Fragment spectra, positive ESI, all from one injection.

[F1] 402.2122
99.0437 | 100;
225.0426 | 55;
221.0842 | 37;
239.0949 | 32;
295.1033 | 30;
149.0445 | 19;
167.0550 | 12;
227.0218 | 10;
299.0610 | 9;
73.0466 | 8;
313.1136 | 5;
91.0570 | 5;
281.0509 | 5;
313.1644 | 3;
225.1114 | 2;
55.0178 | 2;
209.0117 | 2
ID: Reads as siloxane background ion. Elutes at 21.1 min.

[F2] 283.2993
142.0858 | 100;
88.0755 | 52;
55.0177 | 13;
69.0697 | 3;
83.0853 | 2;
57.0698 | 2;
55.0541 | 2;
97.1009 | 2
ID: Small ions: 55.0177 C3H3O+. Elutes at 21.2 min.

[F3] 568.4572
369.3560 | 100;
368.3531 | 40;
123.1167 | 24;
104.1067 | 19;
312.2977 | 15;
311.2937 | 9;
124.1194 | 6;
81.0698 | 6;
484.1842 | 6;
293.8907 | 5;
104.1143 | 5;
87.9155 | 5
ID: Tentative composition C33H62NO6+. This scan alone may not settle the call. Elutes at 21.1 min.

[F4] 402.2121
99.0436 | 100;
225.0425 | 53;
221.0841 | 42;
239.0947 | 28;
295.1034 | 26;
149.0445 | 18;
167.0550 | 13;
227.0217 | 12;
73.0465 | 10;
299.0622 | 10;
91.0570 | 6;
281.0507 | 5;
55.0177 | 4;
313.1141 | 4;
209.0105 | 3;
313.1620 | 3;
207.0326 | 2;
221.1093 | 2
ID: Reads as siloxane background ion. Elutes at 21.2 min.

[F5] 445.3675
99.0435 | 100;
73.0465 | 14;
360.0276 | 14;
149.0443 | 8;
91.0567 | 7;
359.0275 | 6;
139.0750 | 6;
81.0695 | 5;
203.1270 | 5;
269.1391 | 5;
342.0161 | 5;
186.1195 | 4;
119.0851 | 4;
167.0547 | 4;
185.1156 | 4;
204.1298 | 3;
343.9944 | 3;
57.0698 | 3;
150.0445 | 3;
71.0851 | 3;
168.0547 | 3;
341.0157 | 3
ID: Tentative composition C29H49O3+. Elutes at 21.2 min.
Peak formulas, by exact mass: 139.0750 C8H11O2+; 119.0851 C9H11+; 99.0435 C5H7O2+; 81.0695 C6H9+

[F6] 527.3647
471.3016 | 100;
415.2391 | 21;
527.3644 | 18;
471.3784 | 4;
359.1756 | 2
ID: C33H52O3P+; most likely C33H51O3P as [M+H]+. No structure assigned. Likely class: Benzene and substituted derivatives. Elutes at 21.1 min.
Peak formulas, by exact mass: 527.3644 C33H52O3P+ precursor; 471.3016 C29H44O3P+ loss of C4H8; 415.2391 C25H36O3P+
Chance of each structure for C33H51O3P [M+H]+: CC(C)(C)OP1Oc2c(cc(C(C)(C)C)cc2C(C)(C)C)Cc2cc(C(C)(C)C)cc(C(C)(C)C)c2O1 0.12; CCCCOP1Oc2c(cc(C(C)(C)C)cc2C(C)(C)C)Cc2cc(C(C)(C)C)cc(C(C)(C)C)c2O1 (in silico) 0.10; CC(C)COP1Oc2c(cc(C(C)(C)C)cc2C(C)(C)C)Cc2cc(C(C)(C)C)cc(C(C)(C)C)c2O1 0.07; CCC(C)OP1Oc2c(cc(C(C)(C)C)cc2C(C)(C)C)Cc2cc(C(C)(C)C)cc(C(C)(C)C)c2O1 0.04; not listed 0.67

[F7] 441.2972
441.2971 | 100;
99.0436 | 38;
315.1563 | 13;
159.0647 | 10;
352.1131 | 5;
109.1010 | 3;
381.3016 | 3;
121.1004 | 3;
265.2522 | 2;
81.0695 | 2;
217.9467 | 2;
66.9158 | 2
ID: Ranked ion formulas (unconfirmed): C21H46O7P+ (score 0.62, explains 74%); C26H42NaO4+ (score 0.20, explains 74%). Top candidate: [M+H]+ of C21H45O7P. Assuming C21H46O7P+: peaks explained: 315.1563 C12H28O7P+, 265.2522 C18H33O+, 159.0647 C7H11O4+, 121.1004 C9H13+, 109.1010 C8H13+, 99.0436 C5H7O2+, 81.0695 C6H9+. Elutes at 21.1 min.

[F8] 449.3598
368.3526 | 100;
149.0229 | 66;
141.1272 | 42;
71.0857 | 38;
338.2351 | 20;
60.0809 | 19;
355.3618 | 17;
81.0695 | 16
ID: The ion is C26H50NaO4+. Another ion of the same compound would help confirm this. Elutes at 21.0 min.

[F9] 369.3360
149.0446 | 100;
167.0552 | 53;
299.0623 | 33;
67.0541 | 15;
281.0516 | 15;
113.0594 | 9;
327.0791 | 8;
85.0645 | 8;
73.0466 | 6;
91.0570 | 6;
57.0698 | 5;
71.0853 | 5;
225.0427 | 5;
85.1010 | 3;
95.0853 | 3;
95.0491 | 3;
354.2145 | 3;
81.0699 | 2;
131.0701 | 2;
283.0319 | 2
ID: Small ions: 113.0594 C6H9O2+, 85.0645 C5H9O+, 67.0541 C5H7+, 57.0698 C4H9+. Elutes at 21.2 min.

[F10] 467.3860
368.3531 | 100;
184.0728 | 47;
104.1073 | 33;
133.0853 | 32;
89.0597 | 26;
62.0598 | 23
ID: Small ions: 133.0853 C6H13O3+, 104.1073 C5H14NO+, 89.0597 C4H9O2+, 62.0598 C2H8NO+. Elutes at 21.2 min.

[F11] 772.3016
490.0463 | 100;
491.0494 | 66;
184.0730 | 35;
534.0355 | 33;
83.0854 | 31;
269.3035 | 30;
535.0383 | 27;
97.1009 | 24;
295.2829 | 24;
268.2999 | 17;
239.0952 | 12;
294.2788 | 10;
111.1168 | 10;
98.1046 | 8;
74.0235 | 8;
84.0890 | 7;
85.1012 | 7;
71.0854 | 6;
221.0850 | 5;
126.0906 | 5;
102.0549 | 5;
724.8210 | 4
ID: Small ions: 111.1168 C8H15+, 97.1009 C7H13+, 85.1012 C6H13+, 83.0854 C6H11+, 74.0235 C2H4NO2+, 71.0854 C5H11+. Elutes at 21.2 min.

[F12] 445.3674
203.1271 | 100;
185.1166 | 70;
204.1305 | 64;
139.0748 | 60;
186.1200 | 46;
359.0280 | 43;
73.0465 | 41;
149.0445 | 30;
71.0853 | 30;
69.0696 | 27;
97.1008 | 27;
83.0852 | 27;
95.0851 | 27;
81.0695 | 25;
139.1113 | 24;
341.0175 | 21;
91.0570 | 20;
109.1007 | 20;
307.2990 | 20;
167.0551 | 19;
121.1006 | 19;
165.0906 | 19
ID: Small ions: 139.1113 C9H15O+, 121.1006 C9H13+, 109.1007 C8H13+, 97.1008 C7H13+, 95.0851 C7H11+, 83.0852 C6H11+, 81.0695 C6H9+, 71.0853 C5H11+, 69.0696 C5H9+. Elutes at 21.2 min.

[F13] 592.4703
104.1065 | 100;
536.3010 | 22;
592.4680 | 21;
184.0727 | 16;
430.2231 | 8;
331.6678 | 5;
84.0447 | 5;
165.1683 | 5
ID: Likely the lipid LPC O-24:1 (C32H66NO6P, [M+H]+). Elutes at 21.2 min.
Peak formulas, by exact mass: 592.4680 C32H67NO6P+ precursor; 184.0727 C5H15NO4P+; 104.1065 C5H14NO+; 84.0447 C4H6NO+

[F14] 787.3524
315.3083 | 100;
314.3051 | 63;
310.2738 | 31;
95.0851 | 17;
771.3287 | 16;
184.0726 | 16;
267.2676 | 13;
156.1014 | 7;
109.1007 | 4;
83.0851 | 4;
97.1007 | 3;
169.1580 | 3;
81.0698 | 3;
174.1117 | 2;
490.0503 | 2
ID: Small ions: 156.1014 C8H14NO2+, 95.0851 C7H11+. Elutes at 21.1 min.

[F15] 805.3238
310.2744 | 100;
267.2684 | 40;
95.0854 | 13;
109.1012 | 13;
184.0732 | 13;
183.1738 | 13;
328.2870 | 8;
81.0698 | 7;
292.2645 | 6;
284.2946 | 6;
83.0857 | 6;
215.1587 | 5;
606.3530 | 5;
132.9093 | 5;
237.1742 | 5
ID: Small ions: 109.1012 C8H13+, 95.0854 C7H11+, 83.0857 C6H11+, 81.0698 C6H9+. Elutes at 21.3 min.

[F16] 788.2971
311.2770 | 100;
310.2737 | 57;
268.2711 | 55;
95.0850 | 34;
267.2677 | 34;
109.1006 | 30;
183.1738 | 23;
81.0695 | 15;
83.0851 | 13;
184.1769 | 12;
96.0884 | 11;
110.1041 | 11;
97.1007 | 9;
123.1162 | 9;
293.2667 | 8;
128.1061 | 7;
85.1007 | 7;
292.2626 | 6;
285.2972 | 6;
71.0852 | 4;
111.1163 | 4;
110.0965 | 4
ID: Small ions: 123.1162 C9H15+, 109.1006 C8H13+, 97.1007 C7H13+, 95.0850 C7H11+, 85.1007 C6H13+, 83.0851 C6H11+, 81.0695 C6H9+. Elutes at 21.2 min.

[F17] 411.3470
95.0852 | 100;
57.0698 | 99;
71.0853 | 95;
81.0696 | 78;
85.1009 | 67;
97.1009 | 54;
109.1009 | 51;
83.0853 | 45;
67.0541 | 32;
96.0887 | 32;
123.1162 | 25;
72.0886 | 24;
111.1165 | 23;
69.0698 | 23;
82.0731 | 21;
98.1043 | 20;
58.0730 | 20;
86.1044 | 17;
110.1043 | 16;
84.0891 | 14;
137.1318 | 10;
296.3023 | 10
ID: Tentative composition C25H47O4+. Elutes at 21.3 min.
Peak formulas, by exact mass: 137.1318 C10H17+; 123.1162 C9H15+; 111.1165 C8H15+; 109.1009 C8H13+; 97.1009 C7H13+; 95.0852 C7H11+; 85.1009 C6H13+; 83.0853 C6H11+; 81.0696 C6H9+; 71.0853 C5H11+; 69.0698 C5H9+; 67.0541 C5H7+; 57.0698 C4H9+

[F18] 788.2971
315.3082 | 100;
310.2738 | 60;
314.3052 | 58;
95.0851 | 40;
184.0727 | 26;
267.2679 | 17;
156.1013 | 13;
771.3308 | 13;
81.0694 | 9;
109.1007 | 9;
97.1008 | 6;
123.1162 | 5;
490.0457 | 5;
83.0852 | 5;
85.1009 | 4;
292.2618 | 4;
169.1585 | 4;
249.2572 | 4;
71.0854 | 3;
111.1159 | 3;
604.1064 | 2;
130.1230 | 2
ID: Small ions: 156.1013 C8H14NO2+, 123.1162 C9H15+, 109.1007 C8H13+, 97.1008 C7H13+, 95.0851 C7H11+, 81.0694 C6H9+. Elutes at 21.1 min.

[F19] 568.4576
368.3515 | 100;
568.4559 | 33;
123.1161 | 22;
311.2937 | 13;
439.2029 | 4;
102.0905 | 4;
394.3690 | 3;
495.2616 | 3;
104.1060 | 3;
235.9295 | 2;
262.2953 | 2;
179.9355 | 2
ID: C33H62NO6+; most likely C33H61NO6 as [M+H]+. No structure assigned. Elutes at 21.3 min.
Peak formulas, by exact mass: 568.4559 C33H62NO6+ precursor; 368.3515 C23H46NO2+; 311.2937 C20H39O2+; 123.1161 C9H15+
Chance of each structure for C33H61NO6 [M+H]+: CCCCCCCCCCCCCCCCCC(=O)OCCN1C(C)(C)CC(OC(=O)CCC(=O)O)CC1(C)C (in silico) 0.21; not listed 0.79

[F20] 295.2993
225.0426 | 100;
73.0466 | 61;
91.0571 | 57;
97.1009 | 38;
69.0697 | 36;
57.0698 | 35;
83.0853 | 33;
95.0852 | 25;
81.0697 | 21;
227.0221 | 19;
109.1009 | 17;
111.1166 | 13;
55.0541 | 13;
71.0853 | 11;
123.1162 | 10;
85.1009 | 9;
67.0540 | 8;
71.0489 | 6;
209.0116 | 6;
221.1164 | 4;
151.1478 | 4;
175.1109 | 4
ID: C20H39O+; most likely C20H38O as [M+H]+. No structure assigned. Elutes at 21.2 min.
Peak formulas, by exact mass: 151.1478 C11H19+; 123.1162 C9H15+; 111.1166 C8H15+; 109.1009 C8H13+; 97.1009 C7H13+; 95.0852 C7H11+; 85.1009 C6H13+; 83.0853 C6H11+; 81.0697 C6H9+; 71.0853 C5H11+; 71.0489 C4H7O+; 69.0697 C5H9+; 67.0540 C5H7+; 57.0698 C4H9+; 55.0541 C4H7+

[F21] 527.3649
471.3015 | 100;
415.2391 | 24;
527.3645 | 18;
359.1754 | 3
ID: C33H52O3P+; most likely C33H51O3P as [M+H]+. No structure assigned. Likely class: Benzene and substituted derivatives. Elutes at 21.3 min.
Peak formulas, by exact mass: 527.3645 C33H52O3P+ precursor; 471.3015 C29H44O3P+ loss of C4H8; 415.2391 C25H36O3P+
Chance of each structure for C33H51O3P [M+H]+: CC(C)(C)OP1Oc2c(cc(C(C)(C)C)cc2C(C)(C)C)Cc2cc(C(C)(C)C)cc(C(C)(C)C)c2O1 0.12; CCCCOP1Oc2c(cc(C(C)(C)C)cc2C(C)(C)C)Cc2cc(C(C)(C)C)cc(C(C)(C)C)c2O1 (in silico) 0.10; CC(C)COP1Oc2c(cc(C(C)(C)C)cc2C(C)(C)C)Cc2cc(C(C)(C)C)cc(C(C)(C)C)c2O1 0.07; CCC(C)OP1Oc2c(cc(C(C)(C)C)cc2C(C)(C)C)Cc2cc(C(C)(C)C)cc(C(C)(C)C)c2O1 0.04; not listed 0.67

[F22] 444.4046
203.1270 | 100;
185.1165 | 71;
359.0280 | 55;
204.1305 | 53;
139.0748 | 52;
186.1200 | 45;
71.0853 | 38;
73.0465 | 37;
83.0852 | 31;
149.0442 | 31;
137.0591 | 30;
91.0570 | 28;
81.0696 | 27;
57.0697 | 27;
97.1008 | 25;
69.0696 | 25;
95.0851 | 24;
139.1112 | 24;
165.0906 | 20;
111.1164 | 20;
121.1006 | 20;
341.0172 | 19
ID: Tentative composition C26H54NO4+. Elutes at 21.3 min.
Peak formulas, by exact mass: 203.1270 C10H19O4+; 185.1165 C10H17O3+; 165.0906 C10H13O2+; 139.1112 C9H15O+; 139.0748 C8H11O2+; 137.0591 C8H9O2+; 121.1006 C9H13+; 111.1164 C8H15+; 97.1008 C7H13+; 95.0851 C7H11+; 83.0852 C6H11+; 81.0696 C6H9+; 71.0853 C5H11+; 69.0696 C5H9+; 57.0697 C4H9+
Chance of each structure for C26H50O4 [M+NH4]+: Dioctyl sebacate, CCCCCCCCOC(=O)CCCCCCCCC(=O)OCCCCCCCC 0.25; FAHFA 4:0/22:0, CCCCCCCCCCCCCC(CCCCCCCC(=O)O)OC(=O)CCC 0.05; bis (2ethylhexyl) sebacate, CCCCC(CC)COC(=O)CCCCCCCCC(=O)OCC(CC)CCCC 0.05; 10-hexadecan-8-yloxy-10-oxodecanoic acid, CCCCCCCCC(CCCCCCC)OC(=O)CCCCCCCCC(=O)O 0.04; not listed 0.61

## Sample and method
Organism or sample type: Homo sapiens
MS platform: Orbitrap Eclipse
Study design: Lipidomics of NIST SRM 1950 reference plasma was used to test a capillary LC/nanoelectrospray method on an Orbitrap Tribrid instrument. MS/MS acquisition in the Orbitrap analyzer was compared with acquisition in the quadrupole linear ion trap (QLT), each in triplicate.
Run details: material: plasma (NIST SRM 1950 reference material)
Data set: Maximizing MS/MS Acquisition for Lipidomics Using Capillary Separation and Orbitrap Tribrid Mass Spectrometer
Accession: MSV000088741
